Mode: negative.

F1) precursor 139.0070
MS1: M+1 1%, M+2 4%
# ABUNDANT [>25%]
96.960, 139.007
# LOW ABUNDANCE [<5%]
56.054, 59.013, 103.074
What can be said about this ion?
Likely formula C3H8O4S ([M-H]-, ion C3H7O4S-). Likely class: Organic sulfuric acids and derivatives. This scan alone may not settle the call. RT = 2.9 min.
Annotated peaks: 139.007 precursor; 96.960 HO4S- loss of C3H6
Ranked candidates for C3H8O4S [M-H]-: propan-2-yl hydrogen sulfate, CC(C)OS(=O)(=O)O 0.24; propyl hydrogen sulfate, CCCOS(=O)(=O)O 0.17; something else 0.59

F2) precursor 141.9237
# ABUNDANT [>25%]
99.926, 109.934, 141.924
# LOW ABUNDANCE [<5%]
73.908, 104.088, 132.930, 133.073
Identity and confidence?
Reads as inorganic or metal-containing ion. RT = 2.9 min

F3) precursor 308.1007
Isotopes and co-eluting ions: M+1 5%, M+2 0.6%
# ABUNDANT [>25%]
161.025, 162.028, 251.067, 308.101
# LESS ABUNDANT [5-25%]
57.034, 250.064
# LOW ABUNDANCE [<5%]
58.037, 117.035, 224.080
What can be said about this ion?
The ion is C19H15O4-. What was isolated is the M+1 isotope of that ion. RT = 3.0 min

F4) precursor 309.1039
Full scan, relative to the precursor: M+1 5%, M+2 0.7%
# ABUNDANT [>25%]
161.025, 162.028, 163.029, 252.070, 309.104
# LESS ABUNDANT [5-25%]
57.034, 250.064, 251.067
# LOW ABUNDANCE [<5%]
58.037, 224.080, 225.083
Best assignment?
Ion formula probably C19H15O4-. What was isolated is the M+2 isotope of that ion. RT = 3.0 min

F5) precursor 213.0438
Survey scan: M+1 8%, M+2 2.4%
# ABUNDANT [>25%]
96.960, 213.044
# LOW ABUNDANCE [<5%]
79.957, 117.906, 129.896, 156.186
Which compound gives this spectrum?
Likely formula C6H14O6S ([M-H]-, ion C6H13O6S-). RT = 3.0 min.
Annotated peaks: 213.044 precursor; 96.960 HO4S- loss of C6H12O2
Ranked candidates for C6H14O6S [M-H]-: O=S(=O)(O)OC(CO)CCCCO (in silico) 0.06; 6-hydroperoxyhexan-3-yl hydrogen sulfate, CCC(CCCOO)OS(=O)(=O)O 0.06; something else 0.88

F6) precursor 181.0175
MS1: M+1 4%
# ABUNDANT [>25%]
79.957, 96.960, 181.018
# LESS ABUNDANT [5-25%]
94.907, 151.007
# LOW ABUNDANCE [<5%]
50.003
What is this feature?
Likely formula C5H10O5S ([M-H]-, ion C5H9O5S-). RT = 3.2 min.
Annotated peaks: 181.018 precursor; 151.007 C4H7O4S- loss of CH2O; 96.960 HO4S- loss of C5H8O
Ranked candidates for C5H10O5S [M-H]-: CC1OC1(C)COS(=O)(=O)O (in silico) 0.06; [(oxolan-2-yl)methoxy]sulfonic acid, O=S(=O)(O)OCC1CCCO1 0.06; something else 0.88

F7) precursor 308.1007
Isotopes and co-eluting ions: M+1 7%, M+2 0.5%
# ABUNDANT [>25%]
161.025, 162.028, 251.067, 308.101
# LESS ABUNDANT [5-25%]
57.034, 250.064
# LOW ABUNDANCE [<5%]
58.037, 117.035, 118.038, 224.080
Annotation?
The ion is C19H15O4-. What was isolated is the M+1 isotope of that ion. RT = 3.2 min

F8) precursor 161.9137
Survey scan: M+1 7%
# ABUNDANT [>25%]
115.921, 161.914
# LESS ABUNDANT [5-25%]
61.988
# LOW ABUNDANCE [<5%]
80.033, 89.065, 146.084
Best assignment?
Reads as inorganic or metal-containing ion. RT = 3.2 min

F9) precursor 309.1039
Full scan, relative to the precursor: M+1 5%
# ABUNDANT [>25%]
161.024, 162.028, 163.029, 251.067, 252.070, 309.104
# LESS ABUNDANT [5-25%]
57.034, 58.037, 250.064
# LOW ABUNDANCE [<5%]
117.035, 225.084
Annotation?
Ion formula probably C19H15O4-. What was isolated is the M+2 isotope of that ion. RT = 3.3 min

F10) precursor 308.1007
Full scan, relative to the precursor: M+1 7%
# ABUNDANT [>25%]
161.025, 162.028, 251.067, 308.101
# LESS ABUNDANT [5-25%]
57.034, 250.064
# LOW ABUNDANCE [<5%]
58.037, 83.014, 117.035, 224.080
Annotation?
The ion is C19H15O4-. What was isolated is the M+1 isotope of that ion. RT = 3.3 min

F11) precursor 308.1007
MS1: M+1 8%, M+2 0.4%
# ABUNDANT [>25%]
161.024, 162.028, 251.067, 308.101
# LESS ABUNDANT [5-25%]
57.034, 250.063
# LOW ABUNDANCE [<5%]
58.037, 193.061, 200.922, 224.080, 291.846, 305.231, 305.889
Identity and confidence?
The ion is C19H15O4-. What was isolated is the M+1 isotope of that ion. RT = 3.5 min

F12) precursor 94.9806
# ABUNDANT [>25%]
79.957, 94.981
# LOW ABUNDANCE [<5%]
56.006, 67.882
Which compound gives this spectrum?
[M-H]- of CH4O3S; best candidate, uncertain: Methanesulfonic acid, CS(=O)(=O)O. RT = 3.5 min.
Ranked candidates for CH4O3S [M-H]-: Methanesulfonic acid, CS(=O)(=O)O 0.51; something else 0.49

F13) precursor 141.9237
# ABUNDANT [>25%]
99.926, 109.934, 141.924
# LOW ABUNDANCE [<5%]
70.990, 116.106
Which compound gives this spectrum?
Reads as inorganic or metal-containing ion. RT = 3.5 min

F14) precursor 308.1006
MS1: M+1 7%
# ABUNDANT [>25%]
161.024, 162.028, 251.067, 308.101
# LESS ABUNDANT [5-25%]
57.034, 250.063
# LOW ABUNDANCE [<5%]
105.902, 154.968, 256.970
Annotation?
The ion is C19H15O4-. What was isolated is the M+1 isotope of that ion. RT = 3.6 min

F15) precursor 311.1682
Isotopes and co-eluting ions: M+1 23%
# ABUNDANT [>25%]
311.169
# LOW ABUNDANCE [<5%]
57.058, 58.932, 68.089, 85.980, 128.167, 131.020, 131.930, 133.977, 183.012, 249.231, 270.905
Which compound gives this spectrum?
Ion formula probably C17H27O3S-. This scan alone may not settle the call. RT = 3.6 min

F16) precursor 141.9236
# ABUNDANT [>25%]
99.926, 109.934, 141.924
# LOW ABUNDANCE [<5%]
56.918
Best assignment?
Reads as inorganic or metal-containing ion. This scan alone may not settle the call. RT = 3.7 min

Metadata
Species: Mus musculus
Instrument: Thermo Exactive Plus Orbitrap
Preparation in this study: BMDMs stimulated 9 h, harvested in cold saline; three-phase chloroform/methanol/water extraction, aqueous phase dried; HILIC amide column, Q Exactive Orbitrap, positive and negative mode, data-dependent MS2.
This injection: treatment: cystine starvation plus LPS; material: bone marrow-derived macrophages; genotype: wild type; time: 9 h; method: HILIC, negative mode
Data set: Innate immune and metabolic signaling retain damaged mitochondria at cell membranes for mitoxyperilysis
